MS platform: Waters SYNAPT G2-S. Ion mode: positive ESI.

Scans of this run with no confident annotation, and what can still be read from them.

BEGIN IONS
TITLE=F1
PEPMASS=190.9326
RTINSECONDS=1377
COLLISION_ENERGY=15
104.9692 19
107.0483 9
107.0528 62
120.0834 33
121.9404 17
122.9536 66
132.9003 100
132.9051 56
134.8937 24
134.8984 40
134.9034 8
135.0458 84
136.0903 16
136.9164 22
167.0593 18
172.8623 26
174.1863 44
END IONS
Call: Likely inorganic or metal-containing ion. A better scan would help confirm this. (p = 0.78)

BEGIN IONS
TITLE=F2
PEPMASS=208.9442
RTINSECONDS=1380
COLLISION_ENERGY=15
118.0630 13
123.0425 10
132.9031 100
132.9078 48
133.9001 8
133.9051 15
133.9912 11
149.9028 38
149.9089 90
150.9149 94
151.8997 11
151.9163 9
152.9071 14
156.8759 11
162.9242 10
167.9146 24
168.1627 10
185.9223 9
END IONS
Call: Likely inorganic or metal-containing ion. A better scan would help confirm this. (p = 0.77)

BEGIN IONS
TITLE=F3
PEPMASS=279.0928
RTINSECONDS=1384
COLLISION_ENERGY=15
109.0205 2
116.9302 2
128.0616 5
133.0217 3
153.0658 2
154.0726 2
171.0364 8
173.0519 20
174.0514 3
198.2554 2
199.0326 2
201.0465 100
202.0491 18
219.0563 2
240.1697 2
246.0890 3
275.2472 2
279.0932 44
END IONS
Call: [M+H]+ of C18H15OP; best candidate, uncertain: Triphenylphosphine oxide, O=P(c1ccccc1)(c1ccccc1)c1ccccc1. Class: Benzene and substituted derivatives. A better scan would help confirm this. (p = 0.58).
Possible structures for C18H15OP [M+H]+ (probability): Triphenylphosphine oxide, O=P(c1ccccc1)(c1ccccc1)c1ccccc1: 0.58; not listed: 0.42
Fragment ions: 279.0932 C18H16OP+ (precursor); 201.0465 C12H10OP+ (loss of C6H6)

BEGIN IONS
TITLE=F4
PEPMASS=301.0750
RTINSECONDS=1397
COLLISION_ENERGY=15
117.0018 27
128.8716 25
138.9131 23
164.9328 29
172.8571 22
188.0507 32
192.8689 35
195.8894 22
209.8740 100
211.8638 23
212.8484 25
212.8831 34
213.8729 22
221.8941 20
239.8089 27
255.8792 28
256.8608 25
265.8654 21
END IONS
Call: Best ion formula, uncertain: C18H15NaOP+. Another ion of the same compound would help confirm this. Some main peaks are unassigned, so the spectrum may be mixed.

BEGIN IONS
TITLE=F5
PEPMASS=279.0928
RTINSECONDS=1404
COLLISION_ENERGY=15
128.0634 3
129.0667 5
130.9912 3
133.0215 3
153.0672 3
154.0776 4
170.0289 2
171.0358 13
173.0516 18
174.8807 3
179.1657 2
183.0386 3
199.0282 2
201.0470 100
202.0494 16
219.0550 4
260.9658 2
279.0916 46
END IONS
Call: [M+H]+ of C18H15OP; best candidate, uncertain: Triphenylphosphine oxide, O=P(c1ccccc1)(c1ccccc1)c1ccccc1. A better scan would help confirm this. (p = 0.69).
Possible structures for C18H15OP [M+H]+ (probability): Triphenylphosphine oxide, O=P(c1ccccc1)(c1ccccc1)c1ccccc1: 0.69; not listed: 0.31
Fragment ions: 279.0916 C18H16OP+ (precursor); 201.0470 C12H10OP+ (loss of C6H6)

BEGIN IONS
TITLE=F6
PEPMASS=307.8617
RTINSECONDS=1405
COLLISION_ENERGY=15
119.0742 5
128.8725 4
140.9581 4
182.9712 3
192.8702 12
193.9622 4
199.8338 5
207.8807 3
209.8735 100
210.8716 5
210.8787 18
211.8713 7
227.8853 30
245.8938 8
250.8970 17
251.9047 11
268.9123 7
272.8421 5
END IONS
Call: Likely inorganic or metal-containing ion. (p = 0.80)

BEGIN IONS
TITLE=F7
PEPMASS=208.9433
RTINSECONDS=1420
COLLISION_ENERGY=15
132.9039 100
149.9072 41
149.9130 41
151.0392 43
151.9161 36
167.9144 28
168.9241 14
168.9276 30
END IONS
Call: Likely inorganic or metal-containing ion. A better scan would help confirm this. (p = 0.78)

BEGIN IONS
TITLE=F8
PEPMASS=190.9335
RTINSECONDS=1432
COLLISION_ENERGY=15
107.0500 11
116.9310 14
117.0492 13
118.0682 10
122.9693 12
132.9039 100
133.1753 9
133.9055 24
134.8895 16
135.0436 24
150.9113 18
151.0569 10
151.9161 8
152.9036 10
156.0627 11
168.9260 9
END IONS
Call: Likely inorganic or metal-containing ion. A better scan would help confirm this. (p = 0.78)

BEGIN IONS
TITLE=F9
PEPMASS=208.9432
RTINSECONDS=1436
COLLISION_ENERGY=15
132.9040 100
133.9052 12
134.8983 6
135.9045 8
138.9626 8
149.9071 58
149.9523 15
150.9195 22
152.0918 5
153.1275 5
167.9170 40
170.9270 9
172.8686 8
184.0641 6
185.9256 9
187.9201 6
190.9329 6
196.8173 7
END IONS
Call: Likely inorganic or metal-containing ion. (p = 0.80)

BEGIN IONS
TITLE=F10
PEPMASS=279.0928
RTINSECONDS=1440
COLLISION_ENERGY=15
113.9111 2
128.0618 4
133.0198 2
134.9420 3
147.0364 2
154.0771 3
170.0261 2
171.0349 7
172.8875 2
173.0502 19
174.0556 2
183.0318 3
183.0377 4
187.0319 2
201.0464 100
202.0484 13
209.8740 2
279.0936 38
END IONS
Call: [M+H]+ of C18H15OP; best candidate, uncertain: Triphenylphosphine oxide, O=P(c1ccccc1)(c1ccccc1)c1ccccc1. Class: Benzene and substituted derivatives. A better scan would help confirm this. (p = 0.58).
Possible structures for C18H15OP [M+H]+ (probability): Triphenylphosphine oxide, O=P(c1ccccc1)(c1ccccc1)c1ccccc1: 0.58; not listed: 0.42
Fragment ions: 279.0936 C18H16OP+ (precursor); 201.0464 C12H10OP+ (loss of C6H6)

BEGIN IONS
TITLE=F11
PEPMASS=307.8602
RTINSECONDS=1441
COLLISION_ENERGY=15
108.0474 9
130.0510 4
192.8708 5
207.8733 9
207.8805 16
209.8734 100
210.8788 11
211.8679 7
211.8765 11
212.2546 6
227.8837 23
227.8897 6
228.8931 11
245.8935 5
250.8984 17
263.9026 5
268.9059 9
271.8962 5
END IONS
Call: Likely inorganic or metal-containing ion. A better scan would help confirm this. (p = 0.78)

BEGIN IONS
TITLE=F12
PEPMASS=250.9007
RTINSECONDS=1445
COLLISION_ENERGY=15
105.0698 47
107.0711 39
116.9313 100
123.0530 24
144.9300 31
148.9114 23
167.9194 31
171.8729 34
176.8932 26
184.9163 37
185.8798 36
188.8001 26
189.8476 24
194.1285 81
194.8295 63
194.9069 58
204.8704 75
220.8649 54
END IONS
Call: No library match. No formula scored well.

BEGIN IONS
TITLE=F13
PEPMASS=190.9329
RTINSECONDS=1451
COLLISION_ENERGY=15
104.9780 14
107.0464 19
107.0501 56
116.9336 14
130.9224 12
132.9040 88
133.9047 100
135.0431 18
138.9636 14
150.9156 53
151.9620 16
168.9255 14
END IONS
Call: Likely inorganic or metal-containing ion. A better scan would help confirm this. (p = 0.78)

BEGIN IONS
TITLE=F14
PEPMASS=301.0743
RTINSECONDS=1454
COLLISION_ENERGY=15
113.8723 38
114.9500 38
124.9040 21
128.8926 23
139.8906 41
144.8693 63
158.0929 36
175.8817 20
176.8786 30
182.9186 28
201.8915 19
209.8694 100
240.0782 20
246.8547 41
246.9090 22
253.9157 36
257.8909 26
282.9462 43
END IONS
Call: Best ion formula, uncertain: C18H15NaOP+. Another ion of the same compound would help confirm this. Some main peaks are unassigned, so the spectrum may be mixed.

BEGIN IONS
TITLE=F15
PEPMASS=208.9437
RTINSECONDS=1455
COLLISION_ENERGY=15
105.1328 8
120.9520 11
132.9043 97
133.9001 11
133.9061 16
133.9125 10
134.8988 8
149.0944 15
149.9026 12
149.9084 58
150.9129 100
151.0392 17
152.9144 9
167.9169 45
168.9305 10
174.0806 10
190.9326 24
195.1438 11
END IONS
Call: Likely inorganic or metal-containing ion. A better scan would help confirm this. (p = 0.78) The spectrum may be mixed.
